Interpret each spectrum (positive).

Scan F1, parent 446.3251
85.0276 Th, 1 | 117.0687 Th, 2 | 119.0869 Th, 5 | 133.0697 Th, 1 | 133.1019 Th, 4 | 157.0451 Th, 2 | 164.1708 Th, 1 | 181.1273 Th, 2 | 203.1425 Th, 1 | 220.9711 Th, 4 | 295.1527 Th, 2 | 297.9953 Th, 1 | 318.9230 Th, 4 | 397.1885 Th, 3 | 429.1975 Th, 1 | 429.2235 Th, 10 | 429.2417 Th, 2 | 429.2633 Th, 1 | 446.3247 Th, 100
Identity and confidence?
Tentative composition C27H44NO4+. Retention 63 s.

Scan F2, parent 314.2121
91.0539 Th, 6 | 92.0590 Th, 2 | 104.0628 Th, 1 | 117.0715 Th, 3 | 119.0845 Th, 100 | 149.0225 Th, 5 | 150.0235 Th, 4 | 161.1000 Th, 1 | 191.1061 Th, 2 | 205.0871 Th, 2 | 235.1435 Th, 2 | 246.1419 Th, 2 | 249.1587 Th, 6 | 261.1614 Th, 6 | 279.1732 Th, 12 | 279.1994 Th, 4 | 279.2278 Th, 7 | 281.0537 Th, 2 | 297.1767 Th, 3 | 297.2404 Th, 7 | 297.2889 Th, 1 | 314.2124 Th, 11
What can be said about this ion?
Small ions: 119.0845 C9H11+, 91.0539 C7H7+. Candidate ion formulas, none certain: C20H28NO2+, score 0.24. Retention 78 s.

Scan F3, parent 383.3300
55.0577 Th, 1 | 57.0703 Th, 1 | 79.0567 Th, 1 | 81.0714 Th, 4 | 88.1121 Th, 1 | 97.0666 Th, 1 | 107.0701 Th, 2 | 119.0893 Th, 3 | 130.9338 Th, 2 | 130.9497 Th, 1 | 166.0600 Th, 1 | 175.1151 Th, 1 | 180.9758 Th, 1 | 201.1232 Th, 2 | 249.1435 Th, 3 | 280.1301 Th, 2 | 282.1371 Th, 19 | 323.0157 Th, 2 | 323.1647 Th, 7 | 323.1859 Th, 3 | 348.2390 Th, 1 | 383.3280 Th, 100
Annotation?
Small ions: 107.0701 C4H11O3+, 57.0703 C4H9+. Retention 86 s.

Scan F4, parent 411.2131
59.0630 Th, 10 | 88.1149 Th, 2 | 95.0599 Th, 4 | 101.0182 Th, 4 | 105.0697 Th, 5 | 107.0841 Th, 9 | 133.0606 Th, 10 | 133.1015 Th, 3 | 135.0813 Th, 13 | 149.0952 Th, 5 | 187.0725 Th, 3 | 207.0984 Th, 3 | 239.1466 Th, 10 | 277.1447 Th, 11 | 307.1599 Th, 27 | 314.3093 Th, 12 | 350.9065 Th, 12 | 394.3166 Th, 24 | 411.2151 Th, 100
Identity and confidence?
Small ions: 133.1015 C10H13+, 105.0697 C8H9+, 95.0599 C5H7N2+. Retention 89 s.

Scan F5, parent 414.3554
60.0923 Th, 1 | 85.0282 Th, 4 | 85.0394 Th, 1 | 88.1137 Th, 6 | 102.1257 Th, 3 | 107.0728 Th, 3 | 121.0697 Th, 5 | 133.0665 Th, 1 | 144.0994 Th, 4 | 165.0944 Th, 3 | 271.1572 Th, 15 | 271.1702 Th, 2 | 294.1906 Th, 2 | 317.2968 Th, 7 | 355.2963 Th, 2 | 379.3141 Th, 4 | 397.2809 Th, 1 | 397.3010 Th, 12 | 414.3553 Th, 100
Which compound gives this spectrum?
Small ions: 85.0394 C3H5N2O+, 85.0282 C4H5O2+. Retention 98 s.

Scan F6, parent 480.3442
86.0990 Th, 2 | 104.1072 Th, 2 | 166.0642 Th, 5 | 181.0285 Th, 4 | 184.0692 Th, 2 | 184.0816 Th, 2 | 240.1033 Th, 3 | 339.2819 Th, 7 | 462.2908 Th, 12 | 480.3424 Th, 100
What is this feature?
The ion is C24H51NO6P+. Retention 116 s.

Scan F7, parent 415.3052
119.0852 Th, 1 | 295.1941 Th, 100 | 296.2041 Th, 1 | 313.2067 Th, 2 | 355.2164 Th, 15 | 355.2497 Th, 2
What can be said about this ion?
Candidate ion formulas, none certain: C24H39N4O2+, score 0.15. Retention 134 s.

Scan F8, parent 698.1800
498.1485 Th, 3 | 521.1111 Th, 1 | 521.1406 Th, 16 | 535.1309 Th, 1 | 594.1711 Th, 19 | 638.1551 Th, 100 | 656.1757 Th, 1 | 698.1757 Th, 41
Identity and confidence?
Candidate ion formulas, none certain: C44H28NO8+, score 0.12. Retention 138 s.

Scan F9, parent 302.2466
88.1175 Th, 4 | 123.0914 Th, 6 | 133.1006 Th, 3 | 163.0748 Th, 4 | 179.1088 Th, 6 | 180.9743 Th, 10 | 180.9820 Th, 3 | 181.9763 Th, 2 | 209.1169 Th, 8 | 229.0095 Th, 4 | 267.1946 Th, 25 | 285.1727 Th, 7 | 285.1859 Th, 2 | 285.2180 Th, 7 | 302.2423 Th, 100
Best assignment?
Small ions: 133.1006 C10H13+. Retention 139 s.

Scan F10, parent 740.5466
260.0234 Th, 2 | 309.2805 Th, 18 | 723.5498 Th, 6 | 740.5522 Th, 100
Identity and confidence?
Tentative composition C38H78NO12+. This scan alone may not settle the call. Retention 172 s.

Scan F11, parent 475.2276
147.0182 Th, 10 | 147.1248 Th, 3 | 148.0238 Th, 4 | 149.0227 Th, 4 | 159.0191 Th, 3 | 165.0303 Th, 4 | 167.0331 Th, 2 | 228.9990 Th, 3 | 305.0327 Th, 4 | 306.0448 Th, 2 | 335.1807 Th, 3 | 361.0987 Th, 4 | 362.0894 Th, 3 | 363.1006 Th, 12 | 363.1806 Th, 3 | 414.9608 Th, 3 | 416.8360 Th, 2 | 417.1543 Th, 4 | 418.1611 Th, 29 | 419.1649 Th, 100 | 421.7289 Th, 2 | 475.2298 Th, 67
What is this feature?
Mass differences fit C4H8 to 419.1649. Candidate ion formulas, none certain: C21H35N2O10+, score 0.13. Retention 283 s.

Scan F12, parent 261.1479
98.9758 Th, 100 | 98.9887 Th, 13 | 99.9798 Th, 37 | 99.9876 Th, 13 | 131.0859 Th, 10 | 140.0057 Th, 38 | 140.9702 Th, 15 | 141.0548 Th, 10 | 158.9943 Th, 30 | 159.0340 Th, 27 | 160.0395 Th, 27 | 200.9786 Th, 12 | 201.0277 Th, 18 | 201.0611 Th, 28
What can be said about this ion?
Small ions: 141.0548 C7H9O3+, 131.0859 C10H11+. Retention 309 s.

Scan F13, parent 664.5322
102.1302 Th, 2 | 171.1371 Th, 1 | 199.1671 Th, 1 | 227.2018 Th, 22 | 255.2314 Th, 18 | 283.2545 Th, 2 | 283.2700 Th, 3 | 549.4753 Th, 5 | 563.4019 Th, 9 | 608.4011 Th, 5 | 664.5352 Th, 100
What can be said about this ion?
The ion is C36H74NO9+. This scan alone may not settle the call. Retention 315 s.

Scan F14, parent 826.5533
341.3069 Th, 10 (C24H39N+•) | 459.1987 Th, 1 | 627.5330 Th, 100 | 641.5479 Th, 2 | 739.4375 Th, 1 | 739.4515 Th, 2 | 739.4796 Th, 2 | 806.5644 Th, 2 | 826.5555 Th, 94 (precursor)
Annotation?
Tentative composition C43H82NNaO10P+. Another ion of the same compound would help confirm this. Confidence 0.86. Retention 366 s.

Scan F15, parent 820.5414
128.0736 Th, 1 | 184.0719 Th, 1 | 186.0787 Th, 1 | 292.2827 Th, 1 | 336.2810 Th, 1 | 338.3065 Th, 11 (C21H40NO2+) | 385.2722 Th, 41 | 436.2801 Th, 6 (C21H43NO6P+) | 518.3114 Th, 1 | 552.2516 Th, 1 | 552.2898 Th, 1 | 617.4918 Th, 1 | 635.5333 Th, 3 | 761.5554 Th, 1 | 762.5931 Th, 6 | 782.5527 Th, 1 | 783.5630 Th, 1 | 802.5528 Th, 2 | 817.9561 Th, 1 | 820.5429 Th, 100 (precursor)
What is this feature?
Tentatively the lipid PS O-40:7 (C46H78NO9P, [M+H]+). Confidence 0.66. Retention 371 s.

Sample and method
Study organism: Homo sapiens
Data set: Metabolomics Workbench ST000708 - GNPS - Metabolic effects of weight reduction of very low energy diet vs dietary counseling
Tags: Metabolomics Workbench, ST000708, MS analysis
